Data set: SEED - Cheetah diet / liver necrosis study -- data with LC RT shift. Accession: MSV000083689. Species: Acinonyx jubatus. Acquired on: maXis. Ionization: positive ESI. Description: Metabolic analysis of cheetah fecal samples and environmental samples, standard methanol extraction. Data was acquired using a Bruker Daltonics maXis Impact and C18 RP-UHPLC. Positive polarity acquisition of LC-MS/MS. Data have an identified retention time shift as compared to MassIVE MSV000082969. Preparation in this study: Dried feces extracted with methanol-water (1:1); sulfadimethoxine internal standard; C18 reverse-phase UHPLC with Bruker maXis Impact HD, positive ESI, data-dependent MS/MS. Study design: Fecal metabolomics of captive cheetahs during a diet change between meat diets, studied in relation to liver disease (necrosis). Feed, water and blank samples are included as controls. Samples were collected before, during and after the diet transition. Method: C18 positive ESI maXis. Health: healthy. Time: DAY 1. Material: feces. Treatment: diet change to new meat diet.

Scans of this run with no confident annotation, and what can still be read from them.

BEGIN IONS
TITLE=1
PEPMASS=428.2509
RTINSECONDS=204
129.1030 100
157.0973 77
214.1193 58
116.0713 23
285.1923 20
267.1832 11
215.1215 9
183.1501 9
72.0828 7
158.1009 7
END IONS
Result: Tentatively CC(C)C(NC(=O)CN)C(=O)NCC(=O)NC(C(=O)N1CCCC1C(=O)O)C(C)C or a related isomer (C19H33N5O6, [M+H]+). Likely class: Polypeptides. Confidence 0.61.
Ranked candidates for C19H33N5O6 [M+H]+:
  CC(C)C(NC(=O)CN)C(=O)NCC(=O)NC(C(=O)N1CCCC1C(=O)O)C(C)C (61%)
  not listed (39%)
Assigned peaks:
  116.0713 C5H10NO2+
  129.1030 C6H13N2O+
  157.0973 C7H13N2O2+
  183.1501 C10H19N2O+
  214.1193 C9H16N3O3+
  267.1832 C15H25NO3+•
  285.1923 C13H25N4O3+

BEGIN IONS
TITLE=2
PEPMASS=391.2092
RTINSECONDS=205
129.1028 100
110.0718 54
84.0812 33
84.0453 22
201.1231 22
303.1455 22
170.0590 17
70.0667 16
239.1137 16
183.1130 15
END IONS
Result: Fragments with one fitting formula: 129.1028 C6H13N2O+, 84.0812 C5H10N+.

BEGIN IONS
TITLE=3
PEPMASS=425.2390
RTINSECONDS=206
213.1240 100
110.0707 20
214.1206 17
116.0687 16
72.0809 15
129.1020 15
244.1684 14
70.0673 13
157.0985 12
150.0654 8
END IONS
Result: Tentative composition C20H33N4O6+. A better scan would help confirm this. Confidence 0.90.
Assigned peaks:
  72.0809 C4H10N+
  110.0707 C5H8N3+
  129.1020 C6H13N2O+
  213.1240 C10H17N2O3+
  244.1684 C14H20N4+•

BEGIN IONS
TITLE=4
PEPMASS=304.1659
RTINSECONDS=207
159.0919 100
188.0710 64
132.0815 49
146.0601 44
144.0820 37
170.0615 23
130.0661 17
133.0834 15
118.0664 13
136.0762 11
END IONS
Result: Tentatively Val-trp, CC(C)C(N)C(=O)NC(Cc1c[nH]c2ccccc12)C(=O)O or a related isomer (C16H21N3O3, [M+H]+). Likely class: Carboxylic acids and derivatives. Confidence 0.60.
Ranked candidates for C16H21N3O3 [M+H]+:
  Val-trp, CC(C)C(N)C(=O)NC(Cc1c[nH]c2ccccc12)C(=O)O (60%)
  2-(2-aminopentanoylamino)-3-(1H-indol-3-yl)propanoic acid, CCCC(N)C(=O)NC(Cc1c[nH]c2ccccc12)C(=O)O (7%)
  tryptophylvaline, CC(C)C(NC(=O)C(N)Cc1c[nH]c2ccccc12)C(=O)O (4%)
  not listed (29%)
Assigned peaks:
  130.0661 C9H8N+
  132.0815 C9H10N+
  136.0762 C8H10NO+
  144.0820 C10H10N+
  146.0601 C9H8NO+
  159.0919 C10H11N2+
  188.0710 C11H10NO2+

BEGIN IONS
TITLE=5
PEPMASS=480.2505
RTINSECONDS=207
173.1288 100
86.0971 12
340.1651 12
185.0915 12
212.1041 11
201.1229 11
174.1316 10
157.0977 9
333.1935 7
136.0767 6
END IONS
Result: Fragments with one fitting formula: 173.1288 C8H17N2O2+, 157.0977 C7H13N2O2+, 86.0971 C5H12N+.

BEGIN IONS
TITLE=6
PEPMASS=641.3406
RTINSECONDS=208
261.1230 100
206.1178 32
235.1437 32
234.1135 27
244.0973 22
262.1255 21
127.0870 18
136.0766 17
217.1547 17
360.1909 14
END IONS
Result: Fragments with one fitting formula: 136.0766 C8H10NO+, 127.0870 C6H11N2O+.

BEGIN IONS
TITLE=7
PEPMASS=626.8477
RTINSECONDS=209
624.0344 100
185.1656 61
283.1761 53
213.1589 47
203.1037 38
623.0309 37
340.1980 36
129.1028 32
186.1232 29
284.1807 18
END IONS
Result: Fragments with one fitting formula: 129.1028 C6H13N2O+.

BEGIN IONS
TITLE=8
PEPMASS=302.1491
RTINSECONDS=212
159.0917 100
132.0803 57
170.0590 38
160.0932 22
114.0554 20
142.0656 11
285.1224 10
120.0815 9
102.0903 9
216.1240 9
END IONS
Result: Tentatively trp-pro, NC(Cc1c[nH]c2ccccc12)C(=O)N1CCCC1C(=O)O or a related isomer (C16H19N3O3, [M+H]+). Likely class: Carboxylic acids and derivatives. A better scan would help confirm this. Confidence 0.66.
Ranked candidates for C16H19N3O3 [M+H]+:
  trp-pro, NC(Cc1c[nH]c2ccccc12)C(=O)N1CCCC1C(=O)O (66%)
  not listed (34%)
Assigned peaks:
  114.0554 C5H8NO2+
  120.0815 C8H10N+
  132.0803 C9H10N+
  142.0656 C10H8N+
  159.0917 C10H11N2+

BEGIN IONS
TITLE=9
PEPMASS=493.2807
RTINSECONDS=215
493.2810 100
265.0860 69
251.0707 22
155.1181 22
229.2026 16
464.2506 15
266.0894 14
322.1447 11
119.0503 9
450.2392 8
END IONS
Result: Tentatively O=C1C2c3cc(ccc3OC2c2ccc(O)cc2)C2CC(O)=NCCCN1CCCCNCCCN2 or a related isomer (C28H36N4O4, [M+H]+). Confidence 0.51.
Ranked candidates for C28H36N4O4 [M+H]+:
  O=C1C2c3cc(ccc3OC2c2ccc(O)cc2)C2CC(O)=NCCCN1CCCCNCCCN2 (35%)
  O=C1CC2NCCCNCCCCN(CCCN1)C(=O)C=Cc1ccc(O)c(c1)Oc1ccc2cc1 (12%)
  O=C1CC2NCCCNCCCCN(CCCN1)C(=O)C1c3c(cccc32)OC1c1ccc(O)cc1 (11%)
  O=C1CC2NCCCCNCCCN(CCCN1)C(=O)C1c3cc2ccc3OC1c1ccc(O)cc1 (6%)
  not listed (36%)
Assigned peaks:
  119.0503 C8H7O+
  155.1181 C8H15N2O+
  229.2026 C11H25N4O+
  251.0707 C16H11O3+
  265.0860 C17H13O3+
  322.1447 C20H20NO3+
  450.2392 C26H32N3O4+ loss of C2H5N
  493.2810 precursor

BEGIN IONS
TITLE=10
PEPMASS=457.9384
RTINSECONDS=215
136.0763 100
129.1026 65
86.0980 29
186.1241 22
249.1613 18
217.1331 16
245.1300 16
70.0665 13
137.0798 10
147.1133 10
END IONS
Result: Fragments with one fitting formula: 147.1133 C6H15N2O2+, 136.0763 C8H10NO+, 129.1026 C6H13N2O+.

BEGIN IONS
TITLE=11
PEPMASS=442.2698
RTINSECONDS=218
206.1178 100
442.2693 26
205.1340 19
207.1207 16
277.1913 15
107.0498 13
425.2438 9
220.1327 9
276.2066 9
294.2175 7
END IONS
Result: Likely formula C25H35N3O4 ([M+H]+, ion C25H36N3O4+). Likely class: Phenols. Confidence 0.88.
Ranked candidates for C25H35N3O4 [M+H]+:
  NCCCCN(CCCNC(=O)CCc1ccc(O)cc1)C(=O)CCc1ccc(O)cc1 (in silico) (11%)
  O=C(CCc1ccc(O)cc1)NCCCCNCCCNC(=O)CCc1ccc(O)cc1 (in silico) (5%)
  not listed (84%)
Assigned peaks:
  107.0498 C7H7O+
  205.1340 C12H17N2O+
  206.1178 C12H16NO2+
  220.1327 C13H18NO2+
  276.2066 C16H26N3O+
  277.1913 C16H25N2O2+
  294.2175 C16H28N3O2+
  425.2438 C25H33N2O4+ loss of NH3
  442.2693 precursor

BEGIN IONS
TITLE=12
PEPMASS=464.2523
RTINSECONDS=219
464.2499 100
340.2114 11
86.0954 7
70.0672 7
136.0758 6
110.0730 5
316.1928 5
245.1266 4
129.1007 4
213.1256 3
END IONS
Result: Tentative composition C22H34N5O6+. A better scan would help confirm this. Confidence 0.65.
Ranked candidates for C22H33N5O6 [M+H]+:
  CC(C)CC(N)C(=O)NC(CCC(N)=O)C(=O)NCC(=O)NC(Cc1ccccc1)C(=O)O (in silico) (12%)
  not listed (88%)
Assigned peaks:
  136.0758 C8H10NO+
  213.1256 C13H15N3+•
  464.2499 precursor

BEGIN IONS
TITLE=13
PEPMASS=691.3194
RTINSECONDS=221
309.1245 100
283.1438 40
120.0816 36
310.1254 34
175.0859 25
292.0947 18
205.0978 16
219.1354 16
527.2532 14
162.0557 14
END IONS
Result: Tentative composition C33H47N4O12+. Confidence 0.71.
Assigned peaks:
  120.0816 C8H10N+
  162.0557 C9H8NO2+
  175.0859 C10H11N2O+
  205.0978 C11H13N2O2+
  283.1438 C17H19N2O2+
  309.1245 C18H17N2O3+

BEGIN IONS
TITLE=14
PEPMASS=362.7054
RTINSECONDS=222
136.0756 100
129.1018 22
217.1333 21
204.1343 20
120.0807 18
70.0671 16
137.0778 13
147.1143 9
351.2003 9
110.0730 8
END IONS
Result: Fragments with one fitting formula: 120.0807 C8H10N+.

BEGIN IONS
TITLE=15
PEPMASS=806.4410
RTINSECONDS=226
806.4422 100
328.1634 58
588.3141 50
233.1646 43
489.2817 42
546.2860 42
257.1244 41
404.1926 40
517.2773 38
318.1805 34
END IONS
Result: Likely formula C37H59N9O11 ([M+H]+, ion C37H60N9O11+). Confidence 0.70.
Assigned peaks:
  233.1646 C14H21N2O+
  546.2860 C17H40N9O11+
  806.4422 precursor

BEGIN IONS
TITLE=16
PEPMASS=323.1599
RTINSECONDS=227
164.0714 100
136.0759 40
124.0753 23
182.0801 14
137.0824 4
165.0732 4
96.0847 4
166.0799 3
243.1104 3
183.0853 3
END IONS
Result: Tentative composition C16H23N2O5+. Confidence 0.51.
Assigned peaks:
  124.0753 C7H10NO+
  136.0759 C8H10NO+
  164.0714 C9H10NO2+

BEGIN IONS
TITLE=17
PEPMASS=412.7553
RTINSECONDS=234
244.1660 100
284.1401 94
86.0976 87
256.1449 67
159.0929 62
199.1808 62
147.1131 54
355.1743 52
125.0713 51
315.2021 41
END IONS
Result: Fragments with one fitting formula: 147.1131 C6H15N2O2+, 125.0713 C6H9N2O+.

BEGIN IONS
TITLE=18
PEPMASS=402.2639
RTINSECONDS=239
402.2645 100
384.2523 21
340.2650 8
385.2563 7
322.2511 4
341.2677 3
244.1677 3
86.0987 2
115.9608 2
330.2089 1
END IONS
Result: Likely formula C24H35NO4 ([M+H]+, ion C24H36NO4+). A better scan would help confirm this. Confidence 0.71.
Ranked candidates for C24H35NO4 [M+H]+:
  Aspochalasin D, CC1=CC2C=C(C)C(C)C3C(CC(C)C)N=C(O)C23C(=O)C=CC(O)C(O)CC1 (5%)
  Aspergillin PZ, CC1=CC2C3C(CC(=O)C24C(=O)NC(CC(C)C)C4C1C)C1OC3(C)CCC1O (3%)
  Aspochalasin M, CC1=CC2C=C(C)C(C)C3C(CC(C)C)NC(=O)C23C(=O)CCC(O)C(=O)CC1 (3%)
  not listed (89%)
Assigned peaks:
  322.2511 C20H34O3+•
  340.2650 C23H34NO+ loss of CH2O3
  384.2523 C24H34NO3+ loss of H2O
  402.2645 precursor

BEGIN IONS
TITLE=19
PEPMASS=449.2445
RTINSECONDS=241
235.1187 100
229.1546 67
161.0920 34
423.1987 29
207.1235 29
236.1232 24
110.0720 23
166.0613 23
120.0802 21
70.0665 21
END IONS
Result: Probably not a sample metabolite as such: magnesium adduct ion, MgC17H37N4O8+. Confidence 0.81.

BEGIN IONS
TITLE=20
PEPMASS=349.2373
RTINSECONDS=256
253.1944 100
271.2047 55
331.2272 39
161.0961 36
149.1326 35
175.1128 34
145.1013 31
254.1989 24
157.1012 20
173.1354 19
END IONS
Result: Likely formula C21H32O4 ([M+H]+, ion C21H33O4+). Likely class: Steroids and steroid derivatives. Confidence 0.80.
Ranked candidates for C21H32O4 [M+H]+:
  CC(=O)C1(O)CCC2C3CCC4CC(O)CCC4(C)C3C(=O)CC21C (44%)
  Alfadolone, CC12CC(=O)C3C(CCC4CC(O)CCC43C)C1CCC2C(=O)CO (30%)
  CC(=O)C1(O)CCC2C3CC(=O)C4CC(O)CCC4(C)C3CCC21C (6%)
  not listed (20%)
Assigned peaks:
  145.1013 C11H13+
  149.1326 C11H17+
  157.1012 C12H13+
  161.0961 C11H13O+
  175.1128 C12H15O+
  331.2272 C21H31O3+ loss of H2O

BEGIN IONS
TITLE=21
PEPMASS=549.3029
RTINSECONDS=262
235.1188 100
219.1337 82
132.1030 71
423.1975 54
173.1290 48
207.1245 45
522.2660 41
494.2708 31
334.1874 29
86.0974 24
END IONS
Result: Fragments with one fitting formula: 173.1290 C8H17N2O2+.

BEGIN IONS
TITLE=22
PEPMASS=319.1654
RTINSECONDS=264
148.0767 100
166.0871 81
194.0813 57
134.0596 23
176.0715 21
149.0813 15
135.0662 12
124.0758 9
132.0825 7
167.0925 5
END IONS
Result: Likely formula C17H22N2O4 ([M+H]+, ion C17H23N2O4+). Confidence 0.87.
Assigned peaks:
  124.0758 C7H10NO+
  134.0596 C8H8NO+
  135.0662 C5H11O4+
  148.0767 C9H10NO+
  166.0871 C9H12NO2+
  176.0715 C10H10NO2+
  194.0813 C10H12NO3+

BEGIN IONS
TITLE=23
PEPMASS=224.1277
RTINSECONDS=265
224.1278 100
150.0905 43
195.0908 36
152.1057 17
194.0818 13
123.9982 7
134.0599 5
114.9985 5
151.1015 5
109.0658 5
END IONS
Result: Tentative composition C12H18NO3+. The call may need more than this one scan.

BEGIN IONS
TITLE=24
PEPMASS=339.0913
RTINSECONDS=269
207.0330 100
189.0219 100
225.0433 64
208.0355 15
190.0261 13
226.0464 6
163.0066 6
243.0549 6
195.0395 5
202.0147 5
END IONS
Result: Reads as siloxane background ion. Confidence 0.95.

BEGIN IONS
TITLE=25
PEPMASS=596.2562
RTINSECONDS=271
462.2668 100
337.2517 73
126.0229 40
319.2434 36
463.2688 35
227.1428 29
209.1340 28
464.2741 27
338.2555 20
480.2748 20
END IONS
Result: Tentatively 3-Sulfocholyltaurine, CC(CCC(=O)NCCS(=O)(=O)O)C1CCC2C3C(O)CC4CC(OS(=O)(=O)O)CCC4(C)C3CC(O)C12C or a related isomer (C26H45NO10S2, [M+H]+). Likely class: Steroids and steroid derivatives. Confidence 0.52.
Ranked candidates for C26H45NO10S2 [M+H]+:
  3-Sulfocholyltaurine, CC(CCC(=O)NCCS(=O)(=O)O)C1CCC2C3C(O)CC4CC(OS(=O)(=O)O)CCC4(C)C3CC(O)C12C (40%)
  CC(CCC(=O)NCCS(=O)(=O)O)C1CCC2C3C(OS(=O)(=O)O)CC4CC(O)CCC4(C)C3CC(O)C12C (13%)
  CC(CCC(=O)NCCS(=O)(=O)O)C1CCC2C3C(OS(=O)(=O)O)C(O)C4CC(O)CCC4(C)C3CCC12C (6%)
  not listed (41%)
Assigned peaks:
  126.0229 C2H8NO3S+
  227.1428 C16H19O+
  319.2434 C24H31+

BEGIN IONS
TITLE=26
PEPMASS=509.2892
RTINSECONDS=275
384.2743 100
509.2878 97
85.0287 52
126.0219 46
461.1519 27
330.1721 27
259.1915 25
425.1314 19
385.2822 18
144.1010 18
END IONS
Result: Likely formula C23H44N2O8S ([M+H]+, ion C23H45N2O8S+). Likely class: Fatty Acyls. Confidence 0.89.
Ranked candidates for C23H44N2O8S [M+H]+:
  C[N+](C)(C)CC(CC(=O)[O-])OC(=O)CCCCCCCCCCCCC(=O)NCCS(=O)(=O)O (in silico) (23%)
  not listed (77%)
Assigned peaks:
  85.0287 C4H5O2+
  126.0219 C2H8NO3S+
  259.1915 C14H27O4+
  384.2743 C21H38NO5+
  509.2878 precursor

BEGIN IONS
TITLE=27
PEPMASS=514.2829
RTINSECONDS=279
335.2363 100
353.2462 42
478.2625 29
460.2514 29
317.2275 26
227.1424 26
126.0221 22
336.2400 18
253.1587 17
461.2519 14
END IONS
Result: Tentatively 7-oxo-taurodeoxycholate, CC(CCC(=O)NCCS(=O)(=O)O)C1CCC2C3C(=O)CC4CC(O)CCC4(C)C3CC(O)C12C (C26H43NO7S, [M+H]+). Likely class: Steroids and steroid derivatives. Confidence 0.70.
Ranked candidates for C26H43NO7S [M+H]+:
  7-oxo-taurodeoxycholate, CC(CCC(=O)NCCS(=O)(=O)O)C1CCC2C3C(=O)CC4CC(O)CCC4(C)C3CC(O)C12C (70%)
  not listed (30%)
Assigned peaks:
  126.0221 C2H8NO3S+
  253.1587 C18H21O+
  317.2275 C24H29+
  335.2363 C24H31O+
  460.2514 C26H38NO4S+ loss of 3 H2O
  478.2625 C26H40NO5S+ loss of 2 H2O

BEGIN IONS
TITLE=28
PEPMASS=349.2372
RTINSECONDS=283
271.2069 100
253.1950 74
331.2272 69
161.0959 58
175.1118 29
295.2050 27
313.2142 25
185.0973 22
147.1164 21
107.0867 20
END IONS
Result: Tentatively Alfadolone, CC12CC(=O)C3C(CCC4CC(O)CCC43C)C1CCC2C(=O)CO (C21H32O4, [M+H]+). Likely class: Steroids and steroid derivatives. Confidence 0.51.
Ranked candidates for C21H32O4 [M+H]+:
  Alfadolone, CC12CC(=O)C3C(CCC4CC(O)CCC43C)C1CCC2C(=O)CO (51%)
  CC(=O)C1(O)CCC2C3CCC4CC(O)CCC4(C)C3C(=O)CC21C (19%)
  CC12CCC3C(CCC4=CC(=O)CC(O)C43C)C1CCC2C(O)CO (5%)
  CC(=O)C1CCC2C3CCC4CC(O)C(O)CC4(C)C3C(=O)CC12C (3%)
  not listed (22%)
Assigned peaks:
  147.1164 C11H15+
  161.0959 C11H13O+
  175.1118 C12H15O+
  185.0973 C13H13O+
  253.1950 C19H25+ loss of C2H8O4
  271.2069 C19H27O+ loss of C2H6O3
  295.2050 C21H27O+ loss of 3 H2O
  331.2272 C21H31O3+ loss of H2O

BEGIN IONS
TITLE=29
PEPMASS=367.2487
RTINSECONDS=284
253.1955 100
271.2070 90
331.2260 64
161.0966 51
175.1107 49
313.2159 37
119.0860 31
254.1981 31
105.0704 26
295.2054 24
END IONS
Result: Tentatively Cortolone, CC12CCC(O)CC1CCC1C2C(=O)CC2(C)C1CCC2(O)C(O)CO (C21H34O5, [M+H]+). Likely class: Steroids and steroid derivatives. Confidence 0.53.
Ranked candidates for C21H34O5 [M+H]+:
  Cortolone, CC12CCC(O)CC1CCC1C2C(=O)CC2(C)C1CCC2(O)C(O)CO (53%)
  not listed (47%)
Assigned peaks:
  105.0704 C8H9+
  119.0860 C9H11+
  161.0966 C11H13O+
  253.1955 C19H25+
  271.2070 C19H27O+ loss of C2H8O4
  295.2054 C21H27O+ loss of H8O4
  313.2159 C21H29O2+ loss of 3 H2O
  331.2260 C21H31O3+ loss of 2 H2O

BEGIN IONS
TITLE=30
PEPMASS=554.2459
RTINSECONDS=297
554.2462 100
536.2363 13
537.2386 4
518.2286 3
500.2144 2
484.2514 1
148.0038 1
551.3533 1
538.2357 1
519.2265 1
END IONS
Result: Ranked ion formulas (unconfirmed): C27H37N3NaO8+ 0.14. Losses from the precursor: H2O to 536.2363, 3 H2O to 500.2144.

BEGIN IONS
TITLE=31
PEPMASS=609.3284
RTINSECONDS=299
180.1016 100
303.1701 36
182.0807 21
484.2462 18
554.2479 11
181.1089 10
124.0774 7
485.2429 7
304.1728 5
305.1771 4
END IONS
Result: Likely formula C33H44N4O7 ([M+H]+, ion C33H45N4O7+). Likely class: Tetrapyrroles and derivatives. Confidence 0.85.
Ranked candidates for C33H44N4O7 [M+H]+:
  CCC1=C(C)C(Cc2[nH]c(Cc3[nH]c(CC4NC(=O)C(C)=C4CCO)c(C)c3CCC(=O)O)c(CCC(=O)O)c2C)NC1=O (30%)
  CC=C1C(=O)NC(Cc2[nH]c(Cc3[nH]c(=CC4NC(=O)C(C)C4CC)c(=CO)c3CCC(=O)O)c(CCC(=O)O)c2C)C1C (4%)
  CCC1C(=O)NC(Cc2[nH]c(Cc3[nH]c(C=C4NC(=O)C(C)C4CC)c(C)c3CCC(=O)O)c(CCC(=O)O)c2C)C1=CO (4%)
  not listed (62%)
Assigned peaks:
  180.1016 C10H14NO2+
  181.1089 C8H13N4O+
  182.0807 C9H12NO3+
  303.1701 C17H23N2O3+
  484.2462 C26H34N3O6+
  485.2429 C30H33N2O4+

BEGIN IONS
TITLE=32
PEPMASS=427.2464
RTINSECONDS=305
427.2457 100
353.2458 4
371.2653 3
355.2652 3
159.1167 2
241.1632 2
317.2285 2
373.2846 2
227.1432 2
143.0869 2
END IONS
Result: Tentative composition C24H36NaO5+. A better scan would help confirm this. Confidence 0.75.
Ranked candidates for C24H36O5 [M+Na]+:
  COC(=O)CC1C(Cc2cc(OC)c(C(C)C)c(OC)c2OC)=CCCC1(C)C (17%)
  not listed (83%)
Assigned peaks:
  159.1167 C12H15+
  227.1432 C16H19O+
  353.2458 C22H34NaO2+ loss of C2H2O3
  427.2457 precursor

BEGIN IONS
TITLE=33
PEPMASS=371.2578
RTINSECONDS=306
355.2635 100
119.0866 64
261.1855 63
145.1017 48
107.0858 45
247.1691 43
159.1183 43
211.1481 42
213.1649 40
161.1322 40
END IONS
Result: The ion is C24H35O3+. Likely class: Steroids and steroid derivatives. Confidence 1.00.
Assigned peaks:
  107.0858 C8H11+
  119.0866 C9H11+
  145.1017 C11H13+
  161.1322 C12H17+
  211.1481 C16H19+
  213.1649 C16H21+
  247.1691 C16H23O2+
  261.1855 C17H25O2+

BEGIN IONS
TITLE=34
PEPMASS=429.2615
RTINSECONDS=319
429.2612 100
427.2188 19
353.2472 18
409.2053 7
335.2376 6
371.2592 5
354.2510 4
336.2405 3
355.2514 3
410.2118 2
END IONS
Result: The ion is C24H38NaO5+.
